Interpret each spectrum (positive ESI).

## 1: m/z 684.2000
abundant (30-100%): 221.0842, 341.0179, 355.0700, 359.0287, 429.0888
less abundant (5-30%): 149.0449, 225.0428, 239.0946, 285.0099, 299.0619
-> Reads as siloxane background ion. Confidence 0.95. RT = 2579 s

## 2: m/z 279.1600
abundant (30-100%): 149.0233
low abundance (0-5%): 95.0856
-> Tentatively Dibutyl phthalate, CCCCOC(=O)c1ccccc1C(=O)OCCCC or a related isomer (C16H22O4, [M+H]+). Confidence 0.52. RT = 2600 s.
Candidates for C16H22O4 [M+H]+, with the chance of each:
52% Dibutyl phthalate, CCCCOC(=O)c1ccccc1C(=O)OCCCC
7% Diisobutyl phthalate, CC(C)COC(=O)c1ccccc1C(=O)OCC(C)C
5% MEHP, CCCCC(CC)COC(=O)c1ccccc1C(=O)O
36% something else

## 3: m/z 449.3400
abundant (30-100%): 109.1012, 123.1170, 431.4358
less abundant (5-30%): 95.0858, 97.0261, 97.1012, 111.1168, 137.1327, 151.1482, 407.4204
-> Low-mass fragments fit 123.1170 C9H15+, 111.1168 C8H15+, 109.1012 C8H13+, 97.1012 C7H13+, 95.0858 C7H11+. Formula: undetermined. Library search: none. RT = 2609 s

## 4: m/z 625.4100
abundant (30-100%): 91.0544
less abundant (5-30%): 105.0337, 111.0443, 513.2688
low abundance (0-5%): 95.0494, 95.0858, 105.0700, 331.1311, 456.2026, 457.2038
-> Low-mass fragments fit 91.0544 C7H7+. Possible markers: 91.0544 (benzyl or tropylium). Ranked ion formulas (unconfirmed): C38H57O7+ (81% of fragment height). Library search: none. RT = 2614 s

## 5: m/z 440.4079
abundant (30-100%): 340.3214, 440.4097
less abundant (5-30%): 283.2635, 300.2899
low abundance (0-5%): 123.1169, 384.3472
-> Tentative composition C27H54NO3+. This scan alone may not settle the call. Confidence 0.71. RT = 2617 s

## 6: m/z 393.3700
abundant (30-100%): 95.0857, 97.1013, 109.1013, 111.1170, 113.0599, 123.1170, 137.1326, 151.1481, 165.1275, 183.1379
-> Tentative composition C26H49O2+. Confidence 0.82. RT = 2622 s

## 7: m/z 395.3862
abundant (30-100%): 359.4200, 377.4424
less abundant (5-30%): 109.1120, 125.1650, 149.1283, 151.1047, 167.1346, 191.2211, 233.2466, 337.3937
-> The ion is C26H51O2+. This scan alone may not settle the call. Some main peaks are unassigned, so the spectrum may be mixed. RT = 2624 s

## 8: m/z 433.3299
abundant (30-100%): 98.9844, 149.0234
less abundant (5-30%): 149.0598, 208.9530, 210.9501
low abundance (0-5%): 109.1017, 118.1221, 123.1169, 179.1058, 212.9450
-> Tentative composition C27H45O4+. Some main peaks are unassigned, so the spectrum may be mixed. RT = 2625 s

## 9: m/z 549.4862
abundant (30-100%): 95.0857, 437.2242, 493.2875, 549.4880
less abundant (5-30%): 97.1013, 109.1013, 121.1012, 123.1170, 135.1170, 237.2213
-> Tentative composition C35H65O4+. This scan alone may not settle the call. Confidence 0.77. RT = 2627 s

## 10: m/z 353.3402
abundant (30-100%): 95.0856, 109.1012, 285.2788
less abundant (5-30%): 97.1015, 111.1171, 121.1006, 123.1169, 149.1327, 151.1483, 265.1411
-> Neutral losses: C5H8 to 285.2788. Likely formula C23H44O2 ([M+H]+, ion C23H45O2+). Confidence 0.87. RT = 2632 s

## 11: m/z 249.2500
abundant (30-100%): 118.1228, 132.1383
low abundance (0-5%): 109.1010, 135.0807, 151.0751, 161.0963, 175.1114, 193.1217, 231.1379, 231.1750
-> Formula: undetermined. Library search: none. RT = 2639 s

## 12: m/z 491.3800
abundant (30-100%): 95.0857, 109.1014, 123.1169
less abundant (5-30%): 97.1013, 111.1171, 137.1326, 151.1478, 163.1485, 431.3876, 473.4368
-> Low-mass fragments fit 137.1326 C10H17+, 123.1169 C9H15+, 111.1171 C8H15+, 109.1014 C8H13+, 95.0857 C7H11+. Formula: undetermined. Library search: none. RT = 2651 s

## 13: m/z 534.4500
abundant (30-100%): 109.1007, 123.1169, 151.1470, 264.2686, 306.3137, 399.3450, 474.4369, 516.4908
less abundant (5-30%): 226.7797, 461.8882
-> Tentative composition C33H60NO4+. This scan alone may not settle the call. RT = 2652 s

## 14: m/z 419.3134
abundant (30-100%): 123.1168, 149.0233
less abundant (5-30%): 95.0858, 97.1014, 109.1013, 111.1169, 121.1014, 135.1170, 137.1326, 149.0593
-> Tentatively Diisononyl phthalate, CC(C)CCCCCCOC(=O)c1ccccc1C(=O)OCCCCCCC(C)C or a related isomer (C26H42O4, [M+H]+). This scan alone may not settle the call. Confidence 0.52. RT = 2659 s.
Candidates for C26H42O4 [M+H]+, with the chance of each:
52% Diisononyl phthalate, CC(C)CCCCCCOC(=O)c1ccccc1C(=O)OCCCCCCC(C)C
3% Octyl decyl phthalate, CCCCCCCCCCOC(=O)c1ccccc1C(=O)OCCCCCCCC
3% Dinonyl phthalate, CCCCCCCCCOC(=O)c1ccccc1C(=O)OCCCCCCCCC
42% something else

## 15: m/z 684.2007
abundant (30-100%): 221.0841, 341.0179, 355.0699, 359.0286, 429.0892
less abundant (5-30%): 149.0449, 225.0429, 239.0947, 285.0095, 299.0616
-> Reads as siloxane background ion. Confidence 0.95. RT = 2663 s

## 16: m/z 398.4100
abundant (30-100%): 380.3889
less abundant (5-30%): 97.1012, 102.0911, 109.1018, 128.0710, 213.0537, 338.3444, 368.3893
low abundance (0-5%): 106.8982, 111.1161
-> Low-mass fragments fit 109.1018 C8H13+, 97.1012 C7H13+. Formula: undetermined. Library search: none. RT = 2673 s

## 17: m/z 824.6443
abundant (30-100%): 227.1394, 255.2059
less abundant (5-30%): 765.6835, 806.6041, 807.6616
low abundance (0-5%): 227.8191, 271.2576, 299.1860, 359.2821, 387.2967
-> The ion is C44H90NO12+. This scan alone may not settle the call. Some main peaks are unassigned, so the spectrum may be mixed. RT = 2675 s

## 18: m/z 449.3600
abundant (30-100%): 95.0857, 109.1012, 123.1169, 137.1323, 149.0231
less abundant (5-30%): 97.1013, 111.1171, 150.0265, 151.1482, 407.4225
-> Low-mass fragments fit 137.1323 C10H17+, 123.1169 C9H15+, 109.1012 C8H13+, 97.1013 C7H13+, 95.0857 C7H11+. Ranked ion formulas (unconfirmed): C28H49O4+ (79% of fragment height). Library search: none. RT = 2677 s

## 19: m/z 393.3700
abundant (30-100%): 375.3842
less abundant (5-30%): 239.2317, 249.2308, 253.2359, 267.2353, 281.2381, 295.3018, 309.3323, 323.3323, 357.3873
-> Tentative composition C26H49O2+. This scan alone may not settle the call. Some main peaks are unassigned, so the spectrum may be mixed. RT = 2681 s

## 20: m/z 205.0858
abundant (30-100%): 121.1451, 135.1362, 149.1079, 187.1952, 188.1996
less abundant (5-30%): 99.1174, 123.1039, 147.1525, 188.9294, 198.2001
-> The ion is C12H13O3+. This scan alone may not settle the call. Some main peaks are unassigned, so the spectrum may be mixed. RT = 2698 s

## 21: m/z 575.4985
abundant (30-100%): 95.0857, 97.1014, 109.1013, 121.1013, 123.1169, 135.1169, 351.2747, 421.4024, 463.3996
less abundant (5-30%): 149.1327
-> Low-mass fragments fit 135.1169 C10H15+, 121.1013 C9H13+, 109.1013 C8H13+, 97.1014 C7H13+, 95.0857 C7H11+. Ranked ion formulas (unconfirmed): C32H67N2O6+ (95% of fragment height). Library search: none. RT = 2704 s

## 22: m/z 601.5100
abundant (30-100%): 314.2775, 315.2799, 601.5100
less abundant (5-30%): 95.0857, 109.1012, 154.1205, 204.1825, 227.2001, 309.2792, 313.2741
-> Low-mass fragments fit 109.1012 C8H13+, 95.0857 C7H11+. Formula: undetermined. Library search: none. RT = 2719 s

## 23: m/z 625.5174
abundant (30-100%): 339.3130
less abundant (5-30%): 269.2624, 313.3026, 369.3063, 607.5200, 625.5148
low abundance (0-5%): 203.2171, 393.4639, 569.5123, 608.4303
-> The ion is C41H69O4+. This scan alone may not settle the call. Some main peaks are unassigned, so the spectrum may be mixed. RT = 2728 s

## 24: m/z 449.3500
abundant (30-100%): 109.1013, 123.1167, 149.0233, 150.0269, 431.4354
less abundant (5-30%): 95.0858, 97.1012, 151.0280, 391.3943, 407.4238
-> Low-mass fragments fit 123.1167 C9H15+, 109.1013 C8H13+, 97.1012 C7H13+, 95.0858 C7H11+. Formula: undetermined. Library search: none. RT = 2741 s

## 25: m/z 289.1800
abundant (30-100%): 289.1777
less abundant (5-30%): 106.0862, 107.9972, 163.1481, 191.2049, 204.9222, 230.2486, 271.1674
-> Likely formula C18H24O3 ([M+H]+, ion C18H25O3+). RT = 2744 s

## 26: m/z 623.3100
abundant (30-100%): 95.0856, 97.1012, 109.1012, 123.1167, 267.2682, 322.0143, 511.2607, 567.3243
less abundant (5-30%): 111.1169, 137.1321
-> Low-mass fragments fit 123.1167 C9H15+, 111.1169 C8H15+, 109.1012 C8H13+, 97.1012 C7H13+, 95.0856 C7H11+. Formula: undetermined. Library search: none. RT = 2746 s

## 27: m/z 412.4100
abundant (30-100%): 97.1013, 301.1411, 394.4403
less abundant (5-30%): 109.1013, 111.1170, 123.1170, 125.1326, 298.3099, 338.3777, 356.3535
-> Low-mass fragments fit 125.1326 C9H17+, 123.1170 C9H15+, 111.1170 C8H15+, 109.1013 C8H13+, 97.1013 C7H13+. Formula: undetermined. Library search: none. RT = 2748 s

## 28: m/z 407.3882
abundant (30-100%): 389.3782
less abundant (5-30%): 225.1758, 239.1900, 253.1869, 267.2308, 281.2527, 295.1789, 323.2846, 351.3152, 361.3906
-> Neutral losses: H2O to 389.3782. Peaks explained: 389.3782 C27H49O+, 267.2308 C17H31O2+. Tentatively the lipid FA 27:2 (C27H50O2, [M+H]+). Some main peaks are unassigned, so the spectrum may be mixed. RT = 2759 s

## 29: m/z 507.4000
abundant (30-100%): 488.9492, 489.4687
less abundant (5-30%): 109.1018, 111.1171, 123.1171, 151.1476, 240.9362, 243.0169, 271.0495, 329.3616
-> Low-mass fragments fit 123.1171 C9H15+, 111.1171 C8H15+, 109.1018 C8H13+. Formula: undetermined. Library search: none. RT = 2761 s

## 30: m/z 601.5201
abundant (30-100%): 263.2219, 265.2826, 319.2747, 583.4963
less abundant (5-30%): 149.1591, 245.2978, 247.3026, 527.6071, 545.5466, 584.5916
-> Tentative composition C39H69O4+. This scan alone may not settle the call. RT = 2785 s

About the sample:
Source: Homo sapiens
Instrument: LTQ Orbitrap Velos
Time: 24 h
Method: lipidomics LC-MS/MS, HSST3 column, positive mode
Treatment: icMERS-CoV infection
Material: primary lung fibroblasts
Project: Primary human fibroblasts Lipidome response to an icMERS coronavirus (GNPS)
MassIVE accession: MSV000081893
